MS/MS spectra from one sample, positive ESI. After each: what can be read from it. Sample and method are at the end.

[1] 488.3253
85.1018 14 C6H13+
89.0603 86 C4H9O2+
107.0707 5 C4H11O3+
133.0861 37
151.0971 5 C6H15O4+
177.1123 10 C8H17O4+
195.1229 39 C8H19O5+
391.3419 100 C22H47O5+ (H3NO3S lost)
Call: [M+NH4]+ of C22H46O8S; probably CCCCCCCCCCCCCCOCCOCCOCCOCCOS(=O)(=O)O or a near isomer. Class: Organic sulfuric acids and derivatives. (p = 0.74). Elutes at 754 s.
Ranked candidates for C22H46O8S [M+NH4]+: CCCCCCCCCCCCCCOCCOCCOCCOCCOS(=O)(=O)O: 74%; other: 26%

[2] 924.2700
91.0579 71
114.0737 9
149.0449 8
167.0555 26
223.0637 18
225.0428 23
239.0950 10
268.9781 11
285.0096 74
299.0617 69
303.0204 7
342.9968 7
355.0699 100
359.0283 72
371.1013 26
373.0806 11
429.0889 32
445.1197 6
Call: Likely siloxane background ion. (p = 0.95). Elutes at 748 s.

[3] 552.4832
83.0861 4 C6H11+
85.1018 17 C6H13+
89.0603 100
97.1016 6 C7H13+
133.0861 51
177.1122 15
283.1750 13 C12H27O7+
341.3419 5
535.4573 15 C30H63O7+ (NH3 lost)
Call: Tentatively CCCCCCCCCCCCCCCCCCOCCOCCOCCOCCOCCOCCO or a related isomer (C30H62O7, [M+NH4]+). Class: Organooxygen compounds. (p = 0.65). Elutes at 757 s.
Ranked candidates for C30H62O7 [M+NH4]+: CCCCCCCCCCCCCCCCCCOCCOCCOCCOCCOCCOCCO: 65%; other: 35%

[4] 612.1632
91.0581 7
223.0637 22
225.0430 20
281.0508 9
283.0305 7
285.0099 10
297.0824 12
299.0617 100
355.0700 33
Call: Likely siloxane background ion. (p = 0.95). Elutes at 738 s.

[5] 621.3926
75.0448 30 C3H7O2+
119.0859 19 C9H11+
133.1014 20
135.0806 14
147.0805 25 C10H11O+
163.1116 13 C11H15O+
175.0754 11 C11H11O2+
249.1637 18 C19H21+
260.1559 22 C20H20+•
275.1792 22 C21H23+
307.2051 16 C22H27O+
325.1949 13 C25H25+
326.1987 13
327.2009 11
531.3231 100
557.3402 26 C40H45O2+ (C2H8O2 lost)
589.3671 50 C41H49O3+ (CH4O lost)
621.3944 72 precursor
Call: Best ion formula, uncertain: C42H53O4+. A better scan would help confirm this. (p = 0.77). Elutes at 742 s.

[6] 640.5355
83.0860 5 C6H11+
85.1018 16 C6H13+
87.0447 5 C4H7O2+
89.0603 100
97.1018 9 C7H13+
111.1170 5 C8H15+
117.0910 6 C6H13O2+
133.0861 58
177.1123 21
341.3415 6 C22H45O2+
371.2288 5 C16H35O9+
623.5091 10 C34H71O9+ (NH3 lost)
Call: Tentatively CCCCCCCCCCCCCCCCCCOCCOCCOCCOCCOCCOCCOCCOCCO or a related isomer (C34H70O9, [M+NH4]+). Class: Organooxygen compounds. (p = 0.63). Elutes at 755 s.
Ranked candidates for C34H70O9 [M+NH4]+: CCCCCCCCCCCCCCCCCCOCCOCCOCCOCCOCCOCCOCCOCCO: 63%; other: 37%

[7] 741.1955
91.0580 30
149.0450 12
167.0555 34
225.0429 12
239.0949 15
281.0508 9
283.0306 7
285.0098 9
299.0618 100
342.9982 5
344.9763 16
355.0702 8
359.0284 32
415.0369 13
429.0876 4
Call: Likely siloxane background ion. (p = 0.95). Elutes at 758 s.

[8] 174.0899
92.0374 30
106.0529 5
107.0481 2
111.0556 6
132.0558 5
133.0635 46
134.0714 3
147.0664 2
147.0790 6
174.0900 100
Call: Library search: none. No formula scored well. Precursor loses HCN to 147.0790. By mass alone: 147.0664 C7H7N4+, 134.0714 C7H8N3+, 132.0558 C7H6N3+. Elutes at 759 s.

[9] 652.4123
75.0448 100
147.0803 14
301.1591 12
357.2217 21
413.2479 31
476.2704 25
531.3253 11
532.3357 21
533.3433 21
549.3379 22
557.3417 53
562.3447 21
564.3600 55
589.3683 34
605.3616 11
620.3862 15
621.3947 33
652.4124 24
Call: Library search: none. No formula scored well. Precursor loses CH4O to 620.3862. Elutes at 739 s.

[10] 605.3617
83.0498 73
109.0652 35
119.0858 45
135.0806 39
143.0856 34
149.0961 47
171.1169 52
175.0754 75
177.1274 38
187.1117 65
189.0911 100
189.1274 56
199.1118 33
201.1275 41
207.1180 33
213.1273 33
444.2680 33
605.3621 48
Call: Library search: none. No formula scored well. By mass alone: 171.1169 C13H15+, 143.0856 C11H11+, 119.0858 C9H11+, 109.0652 C7H9O+. Elutes at 758 s.

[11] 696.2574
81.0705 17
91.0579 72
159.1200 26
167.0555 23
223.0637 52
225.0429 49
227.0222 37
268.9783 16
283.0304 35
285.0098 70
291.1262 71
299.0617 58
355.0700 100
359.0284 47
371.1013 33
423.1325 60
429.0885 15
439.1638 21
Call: Likely siloxane background ion. (p = 0.95). Elutes at 753 s.

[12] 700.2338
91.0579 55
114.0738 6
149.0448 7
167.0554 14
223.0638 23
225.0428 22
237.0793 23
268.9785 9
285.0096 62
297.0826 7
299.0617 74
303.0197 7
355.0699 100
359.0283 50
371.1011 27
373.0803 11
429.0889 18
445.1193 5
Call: Likely siloxane background ion. (p = 0.95). Elutes at 759 s.

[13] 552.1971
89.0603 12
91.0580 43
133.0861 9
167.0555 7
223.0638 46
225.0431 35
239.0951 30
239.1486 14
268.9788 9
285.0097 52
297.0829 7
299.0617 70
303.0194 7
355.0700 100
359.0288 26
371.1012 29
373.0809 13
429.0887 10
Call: Likely siloxane background ion. (p = 0.95). Elutes at 739 s.

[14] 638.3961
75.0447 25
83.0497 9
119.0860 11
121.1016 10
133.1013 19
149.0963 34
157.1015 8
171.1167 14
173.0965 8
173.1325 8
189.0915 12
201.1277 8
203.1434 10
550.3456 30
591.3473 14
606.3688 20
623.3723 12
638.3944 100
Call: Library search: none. No formula scored well. By mass alone: 173.1325 C13H17+, 171.1167 C13H15+, 157.1015 C12H13+, 119.0860 C9H11+, 83.0497 C5H7O+. Elutes at 741 s.

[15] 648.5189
75.0448 100 C3H7O2+
85.1019 5 C6H13+
89.0603 14
209.1328 7 C16H17+
221.1540 5 C14H21O2+
235.1482 5 C18H19+
247.1694 41 C16H23O2+
275.1798 6 C21H23+
293.1898 4 C21H25O+
307.2052 5 C22H27O+
325.2157 8 C22H29O2+
357.2424 11
Call: Best ion formula, uncertain: C39H70NO6+. (p = 0.56). Elutes at 756 s.

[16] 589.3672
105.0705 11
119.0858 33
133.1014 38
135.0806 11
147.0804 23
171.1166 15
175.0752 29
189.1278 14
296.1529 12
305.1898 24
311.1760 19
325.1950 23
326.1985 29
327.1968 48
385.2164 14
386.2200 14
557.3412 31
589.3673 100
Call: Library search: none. No formula scored well. Precursor loses CH4O to 557.3412. By mass alone: 171.1166 C13H15+, 119.0858 C9H11+. Elutes at 743 s.

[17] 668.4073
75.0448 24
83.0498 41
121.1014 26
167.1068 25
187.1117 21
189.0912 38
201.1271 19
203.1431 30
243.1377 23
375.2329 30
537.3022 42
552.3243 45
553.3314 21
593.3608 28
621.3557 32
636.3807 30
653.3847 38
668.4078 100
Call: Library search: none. No formula scored well. Precursor loses CH4O to 636.3807. By mass alone: 167.1068 C10H15O2+. Elutes at 755 s.

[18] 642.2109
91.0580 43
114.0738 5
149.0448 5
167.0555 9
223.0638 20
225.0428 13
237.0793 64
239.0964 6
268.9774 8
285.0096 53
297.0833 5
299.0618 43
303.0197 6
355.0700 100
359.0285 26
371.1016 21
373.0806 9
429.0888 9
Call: Likely siloxane background ion. (p = 0.95). Elutes at 742 s.

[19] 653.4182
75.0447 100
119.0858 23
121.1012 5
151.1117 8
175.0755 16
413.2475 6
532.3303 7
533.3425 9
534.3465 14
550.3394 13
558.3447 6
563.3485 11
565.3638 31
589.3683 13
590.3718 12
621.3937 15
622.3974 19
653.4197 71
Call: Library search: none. No formula scored well. Precursor loses CH4O to 621.3937. By mass alone: 151.1117 C10H15O+, 119.0858 C9H11+. Elutes at 748 s.

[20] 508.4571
83.0861 5 C6H11+
85.1018 18 C6H13+
89.0603 100
97.1016 6 C7H13+
133.0860 57
151.0968 4 C6H15O4+
177.1122 12
239.1488 21 C10H23O6+
491.4305 25 C28H59O6+ (NH3 lost)
Call: Tentatively 2-[2-[2-[2-(2-octadecoxyethoxy)ethoxy]ethoxy]ethoxy]ethanol, CCCCCCCCCCCCCCCCCCOCCOCCOCCOCCOCCO or a related isomer (C28H58O6, [M+NH4]+). Class: Organooxygen compounds. (p = 0.60). Elutes at 759 s.
Ranked candidates for C28H58O6 [M+NH4]+: 2-[2-[2-[2-(2-octadecoxyethoxy)ethoxy]ethoxy]ethoxy]ethanol, CCCCCCCCCCCCCCCCCCOCCOCCOCCOCCOCCO: 60%; other: 40%

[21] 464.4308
85.1018 21 C6H13+
89.0603 100
97.1016 7 C7H13+
107.0709 7 C4H11O3+
133.0861 42
151.0966 7 C6H15O4+
177.1123 10
195.1229 39 C8H19O5+
447.4045 37 C26H55O5+ (NH3 lost)
Call: Tentatively 2-[2-[2-(2-octadecoxyethoxy)ethoxy]ethoxy]ethanol, CCCCCCCCCCCCCCCCCCOCCOCCOCCOCCO or a related isomer (C26H54O5, [M+NH4]+). (p = 0.69). Elutes at 760 s.
Ranked candidates for C26H54O5 [M+NH4]+: 2-[2-[2-(2-octadecoxyethoxy)ethoxy]ethoxy]ethanol, CCCCCCCCCCCCCCCCCCOCCOCCOCCOCCO: 69%; other: 31%

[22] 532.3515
83.0861 5 C6H11+
85.1018 17 C6H13+
89.0603 100 C4H9O2+
97.1017 5 C7H13+
133.0861 59
151.0968 5 C6H15O4+
177.1124 13 C8H17O4+
239.1489 24 C10H23O6+
285.2783 5 C18H37O2+
435.3679 91 C24H51O6+ (H3NO3S lost)
Call: Tentatively CCCCCCCCCCCCCCOCCOCCOCCOCCOCCOS(=O)(=O)O or a related isomer (C24H50O9S, [M+NH4]+). Class: Organic sulfuric acids and derivatives. (p = 0.57). Elutes at 762 s.
Ranked candidates for C24H50O9S [M+NH4]+: CCCCCCCCCCCCCCOCCOCCOCCOCCOCCOS(=O)(=O)O: 57%; other: 43%

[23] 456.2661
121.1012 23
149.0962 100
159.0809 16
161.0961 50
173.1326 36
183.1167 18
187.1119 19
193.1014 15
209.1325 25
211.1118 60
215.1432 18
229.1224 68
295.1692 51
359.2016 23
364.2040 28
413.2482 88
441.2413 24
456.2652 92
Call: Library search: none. Formula candidates: C27H39NO3P+, score 0.16. By mass alone: 173.1326 C13H17+. Elutes at 740 s.

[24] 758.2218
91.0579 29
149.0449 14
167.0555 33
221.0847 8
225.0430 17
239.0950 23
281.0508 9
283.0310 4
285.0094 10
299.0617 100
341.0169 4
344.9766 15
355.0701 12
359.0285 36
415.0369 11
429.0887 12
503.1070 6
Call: Likely siloxane background ion. (p = 0.95). Elutes at 749 s.

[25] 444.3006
85.1018 15 C6H13+
89.0603 100 C4H9O2+
105.0702 6 C8H9+
107.0709 5 C4H11O3+
109.0652 8 C7H9O+
119.0859 7 C9H11+
121.1015 12
123.0808 7
133.0859 31
149.0960 12
151.0965 90 C6H15O4+
171.1175 5 C13H15+
195.1168 6 C15H15+
341.1907 10
347.3156 83 C20H43O4+ (H3NO3S lost)
397.2527 9
429.2786 7
444.3007 9 precursor
Call: Tentatively 2-[2-(2-tetradecoxyethoxy)ethoxy]ethyl hydrogen sulfate, CCCCCCCCCCCCCCOCCOCCOCCOS(=O)(=O)O or a related isomer (C20H42O7S, [M+NH4]+). Class: Organic sulfuric acids and derivatives. (p = 0.67). Elutes at 750 s.
Ranked candidates for C20H42O7S [M+NH4]+: 2-[2-(2-tetradecoxyethoxy)ethoxy]ethyl hydrogen sulfate, CCCCCCCCCCCCCCOCCOCCOCCOS(=O)(=O)O: 67%; other: 33%

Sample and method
Species named by the depositors: Bacillariophyta
MS platform: Q Exactive
Preparation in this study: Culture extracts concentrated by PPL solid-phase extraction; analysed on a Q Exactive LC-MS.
Sample metadata: extract: PPL solid-phase extraction
Title: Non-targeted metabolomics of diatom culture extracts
Keywords: Diatom, Exometabolome, Environmental Metabolomics
MassIVE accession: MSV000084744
